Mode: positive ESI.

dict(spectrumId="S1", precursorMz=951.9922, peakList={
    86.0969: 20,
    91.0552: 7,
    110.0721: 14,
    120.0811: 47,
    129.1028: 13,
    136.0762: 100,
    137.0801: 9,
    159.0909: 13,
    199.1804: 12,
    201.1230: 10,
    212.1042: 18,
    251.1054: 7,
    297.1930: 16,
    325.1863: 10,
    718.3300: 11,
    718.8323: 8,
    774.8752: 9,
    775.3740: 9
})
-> Fragments with one fitting formula: 136.0762 C8H10NO+, 129.1028 C6H13N2O+, 120.0811 C8H10N+, 91.0552 C7H7+, 86.0969 C5H12N+. Often a marker: 136.0762 (tyrosine immonium), 120.0811 (phenylalanine immonium), 86.0969 (leucine or isoleucine immonium); isomers are possible. No confident formula. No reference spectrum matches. Retention 279 s.

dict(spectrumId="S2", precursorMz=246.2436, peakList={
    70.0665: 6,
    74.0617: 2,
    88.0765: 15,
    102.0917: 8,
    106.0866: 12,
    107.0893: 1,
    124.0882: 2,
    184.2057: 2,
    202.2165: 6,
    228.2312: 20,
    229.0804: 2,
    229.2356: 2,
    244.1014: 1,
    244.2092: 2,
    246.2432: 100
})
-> Ion formula C14H32NO2+; adduct and structure open. A better scan would help confirm this. Retention 280 s.
Peaks: 88.0765 C4H10NO+; 102.0917 C5H12NO+; 106.0866 C4H12NO2+; 246.2432 precursor
Structure candidates, most likely first: 2-[decyl(2-hydroxyethyl)amino]ethanol, CCCCCCCCCCN(CCO)CCO as [M+H]+ 39%; Myristic acid, CCCCCCCCCCCCCC(=O)O as [M+NH4]+ 11%; not listed 50%

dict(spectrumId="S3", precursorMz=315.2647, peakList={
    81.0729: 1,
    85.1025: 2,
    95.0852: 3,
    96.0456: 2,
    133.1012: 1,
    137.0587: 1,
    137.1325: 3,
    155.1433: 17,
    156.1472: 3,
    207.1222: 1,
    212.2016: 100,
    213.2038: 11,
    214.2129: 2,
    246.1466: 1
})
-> [M+H]+ of C17H34N2O3; best candidate, uncertain: 2-[3-(decanoylamino)propyl-dimethylazaniumyl]acetate, CCCCCCCCCC(=O)NCCC[N+](C)(C)CC(=O)[O-]. Retention 280 s.
Peaks: 155.1433 C10H19O+; 212.2016 C13H26NO+
Structure candidates for C17H34N2O3 [M+H]+, most likely first: 2-[3-(decanoylamino)propyl-dimethylazaniumyl]acetate, CCCCCCCCCC(=O)NCCC[N+](C)(C)CC(=O)[O-] 53%; not listed 47%

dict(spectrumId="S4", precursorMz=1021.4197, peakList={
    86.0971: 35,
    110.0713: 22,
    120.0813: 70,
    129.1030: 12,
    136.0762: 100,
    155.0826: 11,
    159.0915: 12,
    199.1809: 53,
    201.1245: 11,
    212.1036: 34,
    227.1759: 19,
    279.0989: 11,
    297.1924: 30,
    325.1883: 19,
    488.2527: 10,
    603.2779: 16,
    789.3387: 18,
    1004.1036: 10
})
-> Fragments with one fitting formula: 155.0826 C7H11N2O2+, 136.0762 C8H10NO+, 129.1030 C6H13N2O+, 120.0813 C8H10N+, 110.0713 C5H8N3+, 86.0971 C5H12N+. Often a marker: 136.0762 (tyrosine immonium), 120.0813 (phenylalanine immonium), 110.0713 (histidine immonium); isomers are possible. No confident formula. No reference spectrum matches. Retention 285 s.

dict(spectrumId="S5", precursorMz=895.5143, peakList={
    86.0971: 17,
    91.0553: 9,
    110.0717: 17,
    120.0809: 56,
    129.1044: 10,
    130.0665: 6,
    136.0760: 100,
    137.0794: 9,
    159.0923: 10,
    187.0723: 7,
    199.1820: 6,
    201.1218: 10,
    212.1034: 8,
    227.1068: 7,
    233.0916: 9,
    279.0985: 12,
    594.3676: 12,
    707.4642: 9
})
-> Fragments with one fitting formula: 159.0923 C10H11N2+, 120.0809 C8H10N+, 110.0717 C5H8N3+, 91.0553 C7H7+, 86.0971 C5H12N+. Often a marker: 120.0809 (phenylalanine immonium), 110.0717 (histidine immonium), 86.0971 (leucine or isoleucine immonium); isomers are possible. No confident formula. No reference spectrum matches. Retention 297 s.

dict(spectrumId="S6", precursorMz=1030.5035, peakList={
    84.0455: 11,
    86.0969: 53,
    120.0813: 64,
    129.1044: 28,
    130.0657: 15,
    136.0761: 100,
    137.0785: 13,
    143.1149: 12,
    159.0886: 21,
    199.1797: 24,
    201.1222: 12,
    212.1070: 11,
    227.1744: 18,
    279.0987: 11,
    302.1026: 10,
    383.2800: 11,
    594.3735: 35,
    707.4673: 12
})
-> Fragments with one fitting formula: 130.0657 C9H8N+, 120.0813 C8H10N+, 86.0969 C5H12N+, 84.0455 C4H6NO+. Often a marker: 130.0657 (indole methylene), 120.0813 (phenylalanine immonium), 86.0969 (leucine or isoleucine immonium); isomers are possible. No confident formula. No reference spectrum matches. Retention 309 s.

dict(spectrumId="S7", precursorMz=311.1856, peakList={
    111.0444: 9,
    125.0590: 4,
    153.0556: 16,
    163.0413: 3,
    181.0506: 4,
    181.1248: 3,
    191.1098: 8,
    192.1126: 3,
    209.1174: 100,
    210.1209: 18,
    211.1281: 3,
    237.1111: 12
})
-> Best ion formula, uncertain: C17H27O5+. A better scan would help confirm this. Retention 331 s.
Peaks: 111.0444 C6H7O2+; 153.0556 C8H9O3+; 181.0506 C9H9O4+; 209.1174 C12H17O3+

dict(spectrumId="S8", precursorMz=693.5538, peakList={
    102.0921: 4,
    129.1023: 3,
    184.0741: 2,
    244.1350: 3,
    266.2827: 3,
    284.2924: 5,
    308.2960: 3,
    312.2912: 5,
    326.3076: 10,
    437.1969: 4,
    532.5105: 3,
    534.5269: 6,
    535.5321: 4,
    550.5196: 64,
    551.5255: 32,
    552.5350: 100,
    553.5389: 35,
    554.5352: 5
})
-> A weak lead: PE-Cer 35:0;O3, C37H77N2O7P, [M+H]+. Retention 368 s.
Peaks: 312.2912 C19H38NO2+; 326.3076 C20H40NO2+; 534.5269 C35H68NO2+; 550.5196 C35H68NO3+; 552.5350 C35H70NO3+

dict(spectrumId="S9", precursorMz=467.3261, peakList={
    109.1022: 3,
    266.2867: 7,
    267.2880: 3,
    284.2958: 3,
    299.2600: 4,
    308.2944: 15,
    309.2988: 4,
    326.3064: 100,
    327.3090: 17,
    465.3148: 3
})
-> Likely the lipid PE-Cer 20:0;O2 (C22H47N2O6P, [M+H]+). Retention 372 s.
Peaks: 266.2867 C18H36N+; 299.2600 C18H35O3+; 326.3064 C20H40NO2+

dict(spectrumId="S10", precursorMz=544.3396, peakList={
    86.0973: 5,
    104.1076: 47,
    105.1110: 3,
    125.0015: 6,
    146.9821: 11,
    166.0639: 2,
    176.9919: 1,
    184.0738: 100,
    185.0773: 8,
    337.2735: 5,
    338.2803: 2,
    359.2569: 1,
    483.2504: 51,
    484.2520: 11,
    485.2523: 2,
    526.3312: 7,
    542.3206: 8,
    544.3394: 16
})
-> Likely the lipid LPC 20:4 (C28H50NO7P, [M+H]+). Retention 387 s.
Peaks: 86.0973 C5H12N+; 104.1076 C5H14NO+; 184.0738 C5H15NO4P+; 526.3312 C28H49NO6P+ (loss of H2O); 544.3394 precursor

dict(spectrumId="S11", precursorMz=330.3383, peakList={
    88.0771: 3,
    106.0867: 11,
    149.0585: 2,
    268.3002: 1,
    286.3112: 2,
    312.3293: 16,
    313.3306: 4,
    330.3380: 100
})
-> Ion formula C20H44NO2+; adduct and structure open. Retention 390 s.

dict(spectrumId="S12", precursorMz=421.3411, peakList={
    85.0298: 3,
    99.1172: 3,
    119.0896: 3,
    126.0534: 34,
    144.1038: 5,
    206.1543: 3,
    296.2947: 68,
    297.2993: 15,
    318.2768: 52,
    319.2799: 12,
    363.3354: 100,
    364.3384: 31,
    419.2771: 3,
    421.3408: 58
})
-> Best ion formula, uncertain: C23H46N2NaO3+. This ion alone may not settle the call. Retention 395 s.
Peaks: 126.0534 C4H9NNaO2+; 318.2768 C19H37NNaO+; 363.3354 C21H44N2NaO+ (loss of C2H2O2); 421.3408 precursor

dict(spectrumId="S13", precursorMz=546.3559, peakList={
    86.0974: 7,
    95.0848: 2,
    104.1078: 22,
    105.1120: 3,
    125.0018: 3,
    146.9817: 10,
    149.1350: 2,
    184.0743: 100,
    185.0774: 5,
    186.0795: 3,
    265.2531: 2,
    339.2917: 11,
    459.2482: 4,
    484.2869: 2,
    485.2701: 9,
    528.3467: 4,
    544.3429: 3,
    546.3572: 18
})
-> Likely the lipid LPC 20:3 (C28H52NO7P, [M+H]+). Retention 400 s.
Peaks: 86.0974 C5H12N+; 104.1078 C5H14NO+; 184.0743 C5H15NO4P+; 339.2917 C21H39O3+; 528.3467 C28H51NO6P+ (loss of H2O); 546.3572 precursor

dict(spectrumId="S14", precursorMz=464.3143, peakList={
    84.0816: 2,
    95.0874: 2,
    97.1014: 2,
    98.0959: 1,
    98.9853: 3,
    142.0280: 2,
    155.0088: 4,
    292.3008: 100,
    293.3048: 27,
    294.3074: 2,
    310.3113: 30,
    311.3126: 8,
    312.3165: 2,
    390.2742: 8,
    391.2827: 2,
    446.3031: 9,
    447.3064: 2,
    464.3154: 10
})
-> Likely formula C23H46NO6P ([M+H]+, ion C23H47NO6P+). Likely class: Glycerophospholipids. A better scan would help confirm this. Retention 411 s.
Peaks: 292.3008 C20H38N+; 310.3113 C20H40NO+; 446.3031 C23H45NO5P+ (loss of H2O); 464.3154 precursor
Structure candidates for C23H46NO6P [M+H]+, most likely first: CCCCCC=CCC=CCCCCCCCCNCCOP(=O)(O)OCC(O)CO (in silico) 12%; not listed 88%

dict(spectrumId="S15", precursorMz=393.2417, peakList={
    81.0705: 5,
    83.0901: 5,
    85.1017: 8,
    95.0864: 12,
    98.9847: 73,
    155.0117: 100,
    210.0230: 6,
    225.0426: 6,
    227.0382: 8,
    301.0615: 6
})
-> Ion formula C19H38O6P+; adduct and structure open. Likely class: Glycerophospholipids. Retention 421 s.
Peaks: 81.0705 C6H9+; 85.1017 C6H13+; 95.0864 C7H11+; 98.9847 H4O4P+; 155.0117 C3H8O5P+

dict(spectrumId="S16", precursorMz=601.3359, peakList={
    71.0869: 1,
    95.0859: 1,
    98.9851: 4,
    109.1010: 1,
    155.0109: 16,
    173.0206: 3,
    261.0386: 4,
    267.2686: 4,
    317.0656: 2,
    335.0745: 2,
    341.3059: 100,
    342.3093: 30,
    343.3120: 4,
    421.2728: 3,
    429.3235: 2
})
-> Likely the lipid LPI 18:0 (C27H53O12P, [M+H]+). Retention 421 s.
Peaks: 98.9851 H4O4P+; 155.0109 C3H8O5P+; 341.3059 C21H41O3+

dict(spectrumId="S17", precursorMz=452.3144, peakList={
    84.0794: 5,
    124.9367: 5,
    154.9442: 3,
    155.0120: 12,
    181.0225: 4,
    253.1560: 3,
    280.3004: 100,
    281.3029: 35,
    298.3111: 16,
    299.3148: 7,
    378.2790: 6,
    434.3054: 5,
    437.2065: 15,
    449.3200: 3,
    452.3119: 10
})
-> Likely the lipid LPE O-17:1 (C22H46NO6P, [M+H]+). A better scan would help confirm this. Retention 421 s.
Peaks: 155.0120 C3H8O5P+; 280.3004 C19H38N+; 298.3111 C19H40NO+; 378.2790 C19H41NO4P+ (loss of C3H6O2); 434.3054 C22H45NO5P+ (loss of H2O); 452.3119 precursor

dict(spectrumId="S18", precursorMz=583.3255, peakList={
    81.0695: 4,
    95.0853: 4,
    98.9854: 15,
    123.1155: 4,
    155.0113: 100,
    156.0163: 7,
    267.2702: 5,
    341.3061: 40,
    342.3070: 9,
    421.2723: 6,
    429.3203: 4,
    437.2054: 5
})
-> Likely the lipid LPI 18:0 (C27H53O12P, [M+H-H2O]+). Retention 422 s.
Peaks: 81.0695 C6H9+; 98.9854 H4O4P+; 155.0113 C3H8O5P+; 267.2702 C18H35O+; 341.3061 C21H41O3+; 421.2723 C21H42O6P+

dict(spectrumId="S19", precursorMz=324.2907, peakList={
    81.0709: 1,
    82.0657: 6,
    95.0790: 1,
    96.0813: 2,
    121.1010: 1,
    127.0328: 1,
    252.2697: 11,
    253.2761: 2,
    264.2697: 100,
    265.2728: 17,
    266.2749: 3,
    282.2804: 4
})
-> Likely the lipid Cer 20:1;O2 (C20H39NO3, [M+H-H2O]+). Retention 425 s.
Peaks: 82.0657 C5H8N+; 252.2697 C17H34N+ (loss of C3H4O2); 264.2697 C18H34N+ (loss of C2H4O2)

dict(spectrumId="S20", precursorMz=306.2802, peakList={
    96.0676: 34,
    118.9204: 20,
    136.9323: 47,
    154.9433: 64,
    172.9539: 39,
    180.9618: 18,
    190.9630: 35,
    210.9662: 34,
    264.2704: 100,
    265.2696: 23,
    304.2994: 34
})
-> Ion formula C20H36NO+; adduct and structure open. This ion alone may not settle the call. Much of the strong signal is not assigned to this ion. Retention 428 s.

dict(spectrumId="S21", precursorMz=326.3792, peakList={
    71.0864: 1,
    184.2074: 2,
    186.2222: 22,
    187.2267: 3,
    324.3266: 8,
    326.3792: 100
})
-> [M]+ of C22H48N; a weak lead is Didecyl-dimethylammonium, CCCCCCCCCC[N+](C)(C)CCCCCCCCCC or something close to it. Likely class: Organonitrogen compounds. Retention 432 s.
Peaks: 184.2074 C12H26N+; 186.2222 C12H28N+; 326.3792 precursor
Structure candidates for C22H48N [M]+, most likely first: Didecyl-dimethylammonium, CCCCCCCCCC[N+](C)(C)CCCCCCCCCC 58%; decyl-dimethyl-(8-methylnonyl)azanium, CCCCCCCCCC[N+](C)(C)CCCCCCCC(C)C 5%; not listed 37%

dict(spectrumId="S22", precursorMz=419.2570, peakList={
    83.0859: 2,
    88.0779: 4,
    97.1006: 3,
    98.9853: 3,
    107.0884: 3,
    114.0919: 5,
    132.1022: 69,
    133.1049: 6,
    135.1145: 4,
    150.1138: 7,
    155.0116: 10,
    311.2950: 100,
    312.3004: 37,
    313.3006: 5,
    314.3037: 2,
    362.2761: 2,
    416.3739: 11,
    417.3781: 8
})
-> Best ion formula, uncertain: C21H40O6P+. A better scan would help confirm this. Retention 433 s.

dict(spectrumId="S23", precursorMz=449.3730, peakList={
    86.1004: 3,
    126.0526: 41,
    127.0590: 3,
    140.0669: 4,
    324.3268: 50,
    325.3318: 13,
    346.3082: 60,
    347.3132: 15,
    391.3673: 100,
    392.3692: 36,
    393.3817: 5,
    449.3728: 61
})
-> [M+Na]+ of C25H50N2O3; a weak lead is carboxymethyl-dimethyl-[3-(octadecanoylamino)propyl]azanium, CCCCCCCCCCCCCCCCCC(=O)NCCC[N+](C)(C)CC(=O)[O-] or something close to it. Retention 434 s.
Peaks: 126.0526 C4H9NNaO2+; 324.3268 C21H42NO+; 346.3082 C21H41NNaO+; 391.3673 C23H48N2NaO+ (loss of C2H2O2); 393.3817 C23H50N2NaO+ (loss of C2O2); 449.3728 precursor
Structure candidates for C25H50N2O3 [M+Na]+, most likely first: carboxymethyl-dimethyl-[3-(octadecanoylamino)propyl]azanium, CCCCCCCCCCCCCCCCCC(=O)NCCC[N+](C)(C)CC(=O)[O-] 56%; not listed 44%

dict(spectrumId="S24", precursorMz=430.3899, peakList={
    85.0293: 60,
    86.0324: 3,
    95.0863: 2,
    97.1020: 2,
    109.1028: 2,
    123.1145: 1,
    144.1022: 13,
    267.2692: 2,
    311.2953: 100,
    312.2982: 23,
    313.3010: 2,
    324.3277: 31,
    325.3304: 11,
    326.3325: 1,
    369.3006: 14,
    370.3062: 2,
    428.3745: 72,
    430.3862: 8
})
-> Best ion formula, uncertain: C25H52NO4+. Retention 439 s.
Peaks: 85.0293 C4H5O2+; 144.1022 C7H14NO2+; 311.2953 C20H39O2+; 324.3277 C21H42NO+; 430.3862 precursor
Structure candidates for C25H52NO4 [M]+, most likely first: bis(2-hydroxyethyl)-methyl-(2-octadecanoyloxyethyl)azanium, CCCCCCCCCCCCCCCCCC(=O)OCC[N+](C)(CCO)CCO 21%; not listed 79%

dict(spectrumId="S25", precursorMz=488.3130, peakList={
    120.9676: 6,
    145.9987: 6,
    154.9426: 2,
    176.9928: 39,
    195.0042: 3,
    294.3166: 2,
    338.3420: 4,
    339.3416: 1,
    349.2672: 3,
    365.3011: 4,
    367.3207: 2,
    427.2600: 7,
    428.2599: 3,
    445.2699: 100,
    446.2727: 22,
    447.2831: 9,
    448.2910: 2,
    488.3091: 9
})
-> Likely the lipid LPE O-18:1 (C23H48NO6P, [M+Na]+). Retention 440 s.
Peaks: 145.9987 C2H6NNaO3P+; 176.9928 C3H7NaO5P+; 427.2600 C21H41NaO5P+ (loss of C2H7NO); 445.2699 C21H43NaO6P+ (loss of C2H5N); 488.3091 precursor

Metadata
Organism or sample type: Homo sapiens
Mass spectrometer: maXis
Study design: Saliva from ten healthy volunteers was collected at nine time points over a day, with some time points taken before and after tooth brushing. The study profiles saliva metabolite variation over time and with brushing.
Time: time point 3
Material: saliva
Extract: methanol
Project: SEED - Saliva Metabolomics
MassIVE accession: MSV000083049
